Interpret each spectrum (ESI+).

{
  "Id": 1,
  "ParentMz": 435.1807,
  "ions": [[171.0823, 7, "C12H11O+"], [189.0904, 5, "C12H13O2+"], [199.0707, 5], [201.0911, 11, "C13H13O2+"], [203.1067, 26, "C13H15O2+"], [215.1073, 9, "C14H15O2+"], [217.0846, 34, "C13H13O3+"], [407.1877, 6, "C25H27O5+"], [417.1476, 6], [435.1808, 100, "C26H27O6+ precursor"]]
}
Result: Tentative composition C26H27O6+. Estimated probability 0.62. RT 479 s.

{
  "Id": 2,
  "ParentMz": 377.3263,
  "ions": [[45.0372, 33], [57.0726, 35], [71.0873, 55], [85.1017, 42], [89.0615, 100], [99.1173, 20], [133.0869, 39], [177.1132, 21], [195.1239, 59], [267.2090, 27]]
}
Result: C21H45O5+; most likely C21H44O5 as [M+H]+. No structure assigned. RT 480 s.

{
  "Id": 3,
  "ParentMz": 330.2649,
  "ions": [[79.0564, 20], [91.0555, 32, "C7H7+"], [105.0716, 74, "C8H9+"], [107.0505, 50, "C7H7O+"], [115.0567, 18], [121.0651, 29, "C8H9O+"], [133.0656, 100, "C9H9O+"], [159.0788, 24], [163.0748, 50, "C10H11O2+"], [177.0917, 16, "C11H13O2+"]]
}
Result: Tentative composition C18H36NO4+. Estimated probability 0.77. RT 481 s.

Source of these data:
Source given for the study: unidentified soil organisms
Mass spectrometer: TripleTOF 5600
Method: positive mode, TripleTOF 5600
Material: soil
Title: Nitrogen deposition soil samples
MassIVE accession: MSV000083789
